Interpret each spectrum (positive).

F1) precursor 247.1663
strong (>30%): 124.0857 [C6H10N3+]
medium (5-30%): 247.1666 [precursor]
weak (<5%): 124.0613 123.0919
Call: Ion formula probably C12H19N6+. Estimated probability 0.65. It comes off at 568 s.

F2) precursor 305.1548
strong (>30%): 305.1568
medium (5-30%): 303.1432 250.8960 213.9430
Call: Ion formula probably C16H22ClN4+. This scan alone may not settle the call. It comes off at 602 s.

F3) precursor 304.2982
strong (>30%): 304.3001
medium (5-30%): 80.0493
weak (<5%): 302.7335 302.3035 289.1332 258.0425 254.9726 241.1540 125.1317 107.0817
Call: Ion formula C21H38N+; adduct and structure open. This scan alone may not settle the call. It comes off at 564 s.

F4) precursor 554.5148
strong (>30%): 554.5200 536.5076 300.2897 [C18H38NO2+] 282.2793 [C18H36NO+] 264.2671 [C18H34N+]
medium (5-30%): 539.5226 538.5235 537.5063 312.2516 [C18H34NO3+] 283.2798
Call: Ion C34H68NO4+, likely [M+H]+ of C34H67NO4; structure open. Estimated probability 0.99. It comes off at 572 s.

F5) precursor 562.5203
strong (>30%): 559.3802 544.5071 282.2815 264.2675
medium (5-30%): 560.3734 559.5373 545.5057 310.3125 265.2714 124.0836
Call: Ion formula C36H68NO3+; adduct and structure open. It comes off at 569 s.

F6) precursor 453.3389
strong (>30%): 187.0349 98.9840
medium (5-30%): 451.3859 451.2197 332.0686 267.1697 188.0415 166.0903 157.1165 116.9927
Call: Ion formula probably C30H45O3+. This scan alone may not settle the call. Some main peaks are unassigned, so the spectrum may be mixed. It comes off at 560 s.

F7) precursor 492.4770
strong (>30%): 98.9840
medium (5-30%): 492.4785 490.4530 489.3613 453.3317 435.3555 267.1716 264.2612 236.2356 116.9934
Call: Ion formula probably C32H62NO2+. This scan alone may not settle the call. Some main peaks are unassigned, so the spectrum may be mixed. It comes off at 560 s.

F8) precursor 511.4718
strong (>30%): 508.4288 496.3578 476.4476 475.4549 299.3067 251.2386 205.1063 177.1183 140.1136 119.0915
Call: Ion formula probably C32H63O4+. This scan alone may not settle the call. Some main peaks are unassigned, so the spectrum may be mixed. It comes off at 577 s.

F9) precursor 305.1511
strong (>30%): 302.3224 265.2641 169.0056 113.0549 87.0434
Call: Ion formula probably C16H22ClN4+. This scan alone may not settle the call. It comes off at 602 s.

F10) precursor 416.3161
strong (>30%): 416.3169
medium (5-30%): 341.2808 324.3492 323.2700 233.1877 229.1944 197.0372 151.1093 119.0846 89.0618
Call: Ion formula C26H42NO3+; adduct and structure open. It comes off at 588 s.

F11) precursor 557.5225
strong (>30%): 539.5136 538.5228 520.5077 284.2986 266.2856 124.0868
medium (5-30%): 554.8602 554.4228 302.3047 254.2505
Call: Ion formula probably C33H69N2O4+. It comes off at 569 s.

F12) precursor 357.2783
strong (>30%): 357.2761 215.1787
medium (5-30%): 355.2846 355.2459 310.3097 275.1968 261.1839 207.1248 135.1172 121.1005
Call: Ion formula probably C24H37O2+. It comes off at 585 s.

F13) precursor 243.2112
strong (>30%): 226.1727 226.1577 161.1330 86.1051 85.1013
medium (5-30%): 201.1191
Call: Ion formula probably C18H27+. May be an in-source fragment. It comes off at 579 s.

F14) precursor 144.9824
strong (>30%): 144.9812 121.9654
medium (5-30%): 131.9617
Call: Ion formula probably C2H7ClO3P+. This scan alone may not settle the call. Some main peaks are unassigned, so the spectrum may be mixed. It comes off at 561 s.

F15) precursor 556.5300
strong (>30%): 556.5291 [precursor] 538.5198 [C34H68NO3+ (H2O lost)] 124.0874
medium (5-30%): 554.4255 539.5208 520.5082 [C34H66NO2+ (2 H2O lost)] 271.2849 270.2807 264.2688 [C18H34N+] 252.2674 [C17H34N+]
Call: Ion C34H70NO4+, likely [M+H]+ of C34H69NO4; structure open. Class: Sphingolipids. Estimated probability 0.86. It comes off at 556 s.

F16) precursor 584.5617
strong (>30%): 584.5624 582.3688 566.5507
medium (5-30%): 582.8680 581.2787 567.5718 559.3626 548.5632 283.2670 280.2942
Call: Ion formula probably C36H74NO4+. It comes off at 594 s.

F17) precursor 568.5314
strong (>30%): 310.3123 282.2778 [C18H36NO+]
medium (5-30%): 565.5694 550.5204 [C35H68NO3+ (H2O lost)] 326.2727 311.3086 301.2880 [C22H37+] 300.2819 [C22H36+•] 296.2954 [C19H38NO+] 284.2975
Call: Ion C35H70NO4+, likely [M+H]+ of C35H69NO4; structure open. Estimated probability 0.82. It comes off at 588 s.

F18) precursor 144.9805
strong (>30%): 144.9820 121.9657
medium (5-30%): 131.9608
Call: Reads as inorganic or metal-containing ion. Estimated probability 0.80. It comes off at 560 s.

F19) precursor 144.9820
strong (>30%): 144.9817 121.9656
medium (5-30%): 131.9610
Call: Reads as inorganic or metal-containing ion. Estimated probability 0.80. It comes off at 584 s.

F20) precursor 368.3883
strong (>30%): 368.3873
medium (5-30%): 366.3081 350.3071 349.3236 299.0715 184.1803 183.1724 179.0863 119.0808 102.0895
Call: Ion formula probably C24H50NO+. This scan alone may not settle the call. It comes off at 571 s.

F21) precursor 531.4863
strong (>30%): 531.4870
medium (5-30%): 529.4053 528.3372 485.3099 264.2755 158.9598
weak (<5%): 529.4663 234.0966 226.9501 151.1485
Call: Ion formula probably C32H64N2NaO2+. Another ion of the same compound would help confirm this. It comes off at 583 s.

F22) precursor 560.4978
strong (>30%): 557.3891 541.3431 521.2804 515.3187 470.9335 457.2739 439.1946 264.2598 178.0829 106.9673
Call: Ion formula probably C34H67NNaO3+. Another ion of the same compound would help confirm this. It comes off at 597 s.

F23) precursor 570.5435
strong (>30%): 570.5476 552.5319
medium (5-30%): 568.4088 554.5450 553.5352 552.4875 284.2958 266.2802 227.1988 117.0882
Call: A weak lead: Cer 35:0;O3, C35H71NO4, [M+H]+. It comes off at 576 s.

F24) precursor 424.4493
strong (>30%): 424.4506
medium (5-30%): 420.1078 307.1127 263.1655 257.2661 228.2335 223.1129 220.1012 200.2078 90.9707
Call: Ion formula probably C28H58NO+. This scan alone may not settle the call. It comes off at 598 s.

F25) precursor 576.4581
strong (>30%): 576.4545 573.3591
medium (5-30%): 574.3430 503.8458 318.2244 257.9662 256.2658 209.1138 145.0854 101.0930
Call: Ion formula probably C33H63NNaO5+. Another ion of the same compound would help confirm this. It comes off at 574 s.

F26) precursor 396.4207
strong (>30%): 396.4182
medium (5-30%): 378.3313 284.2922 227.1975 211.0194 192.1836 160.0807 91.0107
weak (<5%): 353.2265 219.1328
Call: Ion formula probably C26H54NO+. This scan alone may not settle the call. It comes off at 565 s.

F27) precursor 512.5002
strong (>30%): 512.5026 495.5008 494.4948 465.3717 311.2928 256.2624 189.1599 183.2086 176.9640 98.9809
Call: Ion formula probably C32H66NO3+. This scan alone may not settle the call. Some main peaks are unassigned, so the spectrum may be mixed. It comes off at 574 s.

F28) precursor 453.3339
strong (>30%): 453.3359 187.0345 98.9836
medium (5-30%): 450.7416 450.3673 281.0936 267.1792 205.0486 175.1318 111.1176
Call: Ion formula probably C30H45O3+. This scan alone may not settle the call. Some main peaks are unassigned, so the spectrum may be mixed. It comes off at 558 s.

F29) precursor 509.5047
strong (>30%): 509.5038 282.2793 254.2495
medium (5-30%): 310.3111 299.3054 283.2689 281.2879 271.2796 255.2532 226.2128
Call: Ion formula probably C32H65N2O2+. It comes off at 583 s.

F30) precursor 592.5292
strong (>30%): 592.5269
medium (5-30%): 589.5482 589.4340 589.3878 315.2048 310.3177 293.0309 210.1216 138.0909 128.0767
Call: Ion formula probably C37H70NO4+. This scan alone may not settle the call. It comes off at 581 s.

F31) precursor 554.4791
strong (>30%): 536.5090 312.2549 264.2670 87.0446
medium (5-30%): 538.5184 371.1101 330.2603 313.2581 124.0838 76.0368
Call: Ion formula probably C33H64NO5+. It comes off at 574 s.

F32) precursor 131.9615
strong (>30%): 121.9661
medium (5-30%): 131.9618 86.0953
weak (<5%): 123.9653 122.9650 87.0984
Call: Reads as inorganic or metal-containing ion. Estimated probability 0.80. It comes off at 586 s.

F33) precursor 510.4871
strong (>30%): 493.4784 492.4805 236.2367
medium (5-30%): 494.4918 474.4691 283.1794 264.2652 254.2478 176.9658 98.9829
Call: Likely the lipid Cer 32:1;O2 (C32H63NO3, [M+H]+). It comes off at 560 s.

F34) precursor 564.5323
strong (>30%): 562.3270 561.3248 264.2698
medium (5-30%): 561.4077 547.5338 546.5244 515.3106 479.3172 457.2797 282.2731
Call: Ion formula C36H70NO3+; adduct and structure open. This scan alone may not settle the call. Some main peaks are unassigned, so the spectrum may be mixed. It comes off at 600 s.

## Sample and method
Organism: Homo sapiens
Acquired on: maXis impact HD
Extract: 90% ethanol-water
Method: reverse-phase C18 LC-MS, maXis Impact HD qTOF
Material: stool (fecal swab)
Dataset: American Gut Phase 1 - Metabolomics
Repository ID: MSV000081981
